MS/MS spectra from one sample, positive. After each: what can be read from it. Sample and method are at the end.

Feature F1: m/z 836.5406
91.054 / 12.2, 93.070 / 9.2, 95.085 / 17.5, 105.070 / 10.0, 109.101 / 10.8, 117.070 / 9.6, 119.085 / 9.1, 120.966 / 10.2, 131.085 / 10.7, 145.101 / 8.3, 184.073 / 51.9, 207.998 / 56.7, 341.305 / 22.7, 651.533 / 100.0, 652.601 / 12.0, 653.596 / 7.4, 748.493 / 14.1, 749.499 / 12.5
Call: Tentatively the lipid PS 40:6 (C46H78NO10P, [M+H]+). RT = 2736 s

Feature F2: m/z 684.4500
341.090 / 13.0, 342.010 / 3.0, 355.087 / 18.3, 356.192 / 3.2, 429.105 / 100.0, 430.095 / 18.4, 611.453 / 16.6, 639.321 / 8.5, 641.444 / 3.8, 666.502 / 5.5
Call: Reads as siloxane background ion. This scan alone may not settle the call. RT = 2745 s

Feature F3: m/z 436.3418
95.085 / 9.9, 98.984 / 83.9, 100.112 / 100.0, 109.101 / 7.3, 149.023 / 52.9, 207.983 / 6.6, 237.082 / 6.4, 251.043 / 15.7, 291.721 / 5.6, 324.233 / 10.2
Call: Ion formula probably C26H46NO4+. This ion alone may not settle the call. RT = 2757 s

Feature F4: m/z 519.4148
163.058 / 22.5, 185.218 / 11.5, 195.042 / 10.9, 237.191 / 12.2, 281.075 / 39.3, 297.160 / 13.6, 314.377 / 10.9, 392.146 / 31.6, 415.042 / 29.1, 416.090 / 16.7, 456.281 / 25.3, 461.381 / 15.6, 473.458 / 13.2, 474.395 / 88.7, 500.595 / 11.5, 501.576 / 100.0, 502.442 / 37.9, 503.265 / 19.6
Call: Neutral losses: CH3NO to 474.395. Ion formula probably C31H55N2O4+. This ion alone may not settle the call. Some main peaks are unassigned, so the spectrum may be mixed. RT = 2777 s

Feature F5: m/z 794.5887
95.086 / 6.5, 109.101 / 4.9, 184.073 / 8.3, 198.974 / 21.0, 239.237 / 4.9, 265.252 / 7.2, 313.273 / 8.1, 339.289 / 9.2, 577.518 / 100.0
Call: Ion formula probably C42H85NO10P+. RT = 2807 s

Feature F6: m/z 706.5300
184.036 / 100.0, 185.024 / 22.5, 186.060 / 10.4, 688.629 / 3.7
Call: Ranked ion formulas (unconfirmed): C38H78NO6P2+ (score 0.15, explains 81%). RT = 2809 s

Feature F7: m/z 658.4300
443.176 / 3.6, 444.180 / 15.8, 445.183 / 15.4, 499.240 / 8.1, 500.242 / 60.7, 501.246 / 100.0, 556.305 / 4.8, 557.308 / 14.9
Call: Ranked ion formulas (unconfirmed): C38H60NO8+ (score 0.52, explains 74%). If right, neutral C38H59NO8, [M+H]+. Under C38H60NO8+: fragment formulas: 557.308 C32H45O8+, 501.246 C28H37O8+. RT = 2831 s

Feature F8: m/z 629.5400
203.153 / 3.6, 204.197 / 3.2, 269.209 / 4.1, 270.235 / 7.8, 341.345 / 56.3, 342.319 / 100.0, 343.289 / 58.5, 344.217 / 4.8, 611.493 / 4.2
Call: Ion formula probably C41H71O4+. The selected precursor is its M+2 isotope peak. RT = 2837 s

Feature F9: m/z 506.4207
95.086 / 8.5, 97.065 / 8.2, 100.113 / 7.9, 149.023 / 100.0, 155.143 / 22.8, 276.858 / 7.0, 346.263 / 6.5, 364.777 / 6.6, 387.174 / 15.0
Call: Small ions: 155.143 C10H19O+, 100.113 C6H14N+, 97.065 C6H9O+, 95.086 C7H11+. RT = 2857 s

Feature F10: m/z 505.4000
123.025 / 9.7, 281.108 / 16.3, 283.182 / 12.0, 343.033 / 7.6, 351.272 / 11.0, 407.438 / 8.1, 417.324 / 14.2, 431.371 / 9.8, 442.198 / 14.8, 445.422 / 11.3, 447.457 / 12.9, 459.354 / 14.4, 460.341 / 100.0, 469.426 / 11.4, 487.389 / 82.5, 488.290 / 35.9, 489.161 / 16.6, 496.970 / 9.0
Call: Ion formula probably C30H53N2O4+. RT = 2864 s

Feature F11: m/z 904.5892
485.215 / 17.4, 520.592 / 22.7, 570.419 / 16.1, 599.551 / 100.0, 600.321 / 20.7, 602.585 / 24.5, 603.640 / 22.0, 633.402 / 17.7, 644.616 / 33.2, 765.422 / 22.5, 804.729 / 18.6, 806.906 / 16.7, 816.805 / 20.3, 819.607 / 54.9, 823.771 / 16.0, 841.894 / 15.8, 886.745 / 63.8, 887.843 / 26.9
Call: Ion formula probably C47H87NO13P+. RT = 2880 s

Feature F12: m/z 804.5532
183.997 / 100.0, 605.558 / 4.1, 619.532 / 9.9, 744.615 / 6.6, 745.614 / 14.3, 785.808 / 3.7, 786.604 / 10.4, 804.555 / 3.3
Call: Ion formula probably C46H79NO8P+. This scan alone may not settle the call. Some main peaks are unassigned, so the spectrum may be mixed. RT = 2900 s

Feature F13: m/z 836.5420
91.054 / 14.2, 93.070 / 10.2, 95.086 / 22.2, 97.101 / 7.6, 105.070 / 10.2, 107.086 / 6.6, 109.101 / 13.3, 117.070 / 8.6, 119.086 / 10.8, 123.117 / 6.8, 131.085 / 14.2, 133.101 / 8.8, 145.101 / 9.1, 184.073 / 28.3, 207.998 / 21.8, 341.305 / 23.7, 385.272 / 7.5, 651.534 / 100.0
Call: Tentatively the lipid PS 40:6 (C46H78NO10P, [M+H]+). RT = 2927 s

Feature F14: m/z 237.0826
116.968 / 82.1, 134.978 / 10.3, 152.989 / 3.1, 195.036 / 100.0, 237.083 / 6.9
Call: Reads as calcium adduct ion (CaC8H21O3S+). RT = 2942 s

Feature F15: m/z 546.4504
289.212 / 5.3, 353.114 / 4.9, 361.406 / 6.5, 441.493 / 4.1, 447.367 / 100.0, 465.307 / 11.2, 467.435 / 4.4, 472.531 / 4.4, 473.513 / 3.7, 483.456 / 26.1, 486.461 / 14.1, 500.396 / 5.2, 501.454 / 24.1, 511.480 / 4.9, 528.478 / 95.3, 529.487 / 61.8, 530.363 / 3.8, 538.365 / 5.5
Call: Ion formula C34H60NO4+; adduct and structure open. This scan alone may not settle the call. RT = 2945 s

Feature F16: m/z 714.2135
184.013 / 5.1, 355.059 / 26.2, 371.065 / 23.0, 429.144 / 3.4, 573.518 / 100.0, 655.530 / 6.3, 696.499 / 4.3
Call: Reads as siloxane background ion. This scan alone may not settle the call. RT = 2958 s

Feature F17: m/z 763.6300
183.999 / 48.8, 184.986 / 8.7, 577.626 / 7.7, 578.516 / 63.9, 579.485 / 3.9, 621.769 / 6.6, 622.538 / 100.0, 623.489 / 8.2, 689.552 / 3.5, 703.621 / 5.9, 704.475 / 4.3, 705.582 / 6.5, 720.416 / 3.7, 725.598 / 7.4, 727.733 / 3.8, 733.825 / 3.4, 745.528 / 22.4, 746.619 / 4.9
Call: Tentatively the lipid PC O-34:1 (C42H84NO7P, [M+NH4]+). RT = 2979 s

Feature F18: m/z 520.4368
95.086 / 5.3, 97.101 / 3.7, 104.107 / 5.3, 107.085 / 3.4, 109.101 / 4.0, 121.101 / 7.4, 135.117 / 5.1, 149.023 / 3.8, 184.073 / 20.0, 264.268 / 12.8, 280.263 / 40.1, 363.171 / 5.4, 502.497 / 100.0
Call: Small ions: 135.117 C10H15+, 121.101 C9H13+, 104.107 C5H14NO+, 95.086 C7H11+. RT = 2984 s

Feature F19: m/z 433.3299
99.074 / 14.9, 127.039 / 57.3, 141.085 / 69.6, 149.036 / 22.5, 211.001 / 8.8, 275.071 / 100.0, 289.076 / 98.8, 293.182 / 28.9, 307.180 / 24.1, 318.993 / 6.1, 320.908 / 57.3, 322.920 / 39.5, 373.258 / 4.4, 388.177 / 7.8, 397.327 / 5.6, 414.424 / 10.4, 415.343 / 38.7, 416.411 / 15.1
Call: Ion formula probably C27H45O4+. Some main peaks are unassigned, so the spectrum may be mixed. RT = 2988 s

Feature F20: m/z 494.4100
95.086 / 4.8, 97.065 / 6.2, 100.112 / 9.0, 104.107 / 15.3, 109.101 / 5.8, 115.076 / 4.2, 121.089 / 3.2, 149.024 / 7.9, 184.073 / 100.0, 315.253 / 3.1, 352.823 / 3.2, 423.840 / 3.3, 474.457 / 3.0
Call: Small ions: 109.101 C8H13+, 104.107 C5H14NO+, 100.112 C6H14N+, 97.065 C6H9O+. RT = 2988 s

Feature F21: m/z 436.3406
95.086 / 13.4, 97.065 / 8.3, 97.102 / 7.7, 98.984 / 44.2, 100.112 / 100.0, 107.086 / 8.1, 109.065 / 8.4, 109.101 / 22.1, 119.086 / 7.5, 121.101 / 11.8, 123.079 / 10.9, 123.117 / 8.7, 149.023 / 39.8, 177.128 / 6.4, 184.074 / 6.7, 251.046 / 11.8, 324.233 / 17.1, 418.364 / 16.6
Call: Ion formula probably C26H46NO4+. RT = 2989 s.
Candidates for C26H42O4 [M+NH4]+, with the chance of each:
Maxacalcitol, C=C1C(=CC=C2CCCC3(C)C2CCC3C(C)OCCC(C)(C)O)CC(O)CC1O (23%)
none of these (77%)

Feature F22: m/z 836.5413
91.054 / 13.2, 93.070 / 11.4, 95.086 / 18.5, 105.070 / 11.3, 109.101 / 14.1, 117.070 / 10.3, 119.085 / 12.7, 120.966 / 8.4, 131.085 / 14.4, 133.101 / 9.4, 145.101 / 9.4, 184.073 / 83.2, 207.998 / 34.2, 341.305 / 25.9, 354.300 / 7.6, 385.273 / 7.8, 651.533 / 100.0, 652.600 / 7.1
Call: Assigned ions: 341.305 C21H41O3+, 184.073 C5H15NO4P+. Ion formula C46H79NO10P+; adduct and structure open. RT = 3000 s

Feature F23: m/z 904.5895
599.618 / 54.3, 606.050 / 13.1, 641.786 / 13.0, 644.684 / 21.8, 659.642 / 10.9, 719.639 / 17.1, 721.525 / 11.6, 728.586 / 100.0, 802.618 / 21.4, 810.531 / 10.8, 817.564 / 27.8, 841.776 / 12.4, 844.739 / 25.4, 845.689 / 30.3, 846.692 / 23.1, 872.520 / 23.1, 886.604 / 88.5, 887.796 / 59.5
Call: Tentatively the lipid PI 38:4 (C47H83O13P, [M+NH4]+). RT = 3017 s

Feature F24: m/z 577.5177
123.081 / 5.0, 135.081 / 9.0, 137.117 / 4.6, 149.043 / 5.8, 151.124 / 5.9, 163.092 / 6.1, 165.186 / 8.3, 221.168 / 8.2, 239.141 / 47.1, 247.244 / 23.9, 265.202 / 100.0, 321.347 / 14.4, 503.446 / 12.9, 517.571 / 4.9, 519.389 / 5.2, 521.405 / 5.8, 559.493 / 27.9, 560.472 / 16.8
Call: Ion formula C37H69O4+; adduct and structure open. This scan alone may not settle the call. RT = 3024 s

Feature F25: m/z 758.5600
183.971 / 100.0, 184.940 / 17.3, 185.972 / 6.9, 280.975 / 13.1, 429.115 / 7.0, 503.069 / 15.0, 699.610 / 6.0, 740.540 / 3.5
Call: Ranked ion formulas (unconfirmed): C42H82NO6P2+ (score 0.49, explains 63%). RT = 3035 s

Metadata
Organism: Mus musculus
Mass spectrometer: LTQ Orbitrap Velos
Method: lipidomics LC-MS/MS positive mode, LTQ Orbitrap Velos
Time: 1 days
Material: lung
Treatment: mock infection (PBS)
Data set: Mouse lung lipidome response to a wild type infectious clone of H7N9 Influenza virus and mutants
Keywords: omics, lipidomics, H7N9
MassIVE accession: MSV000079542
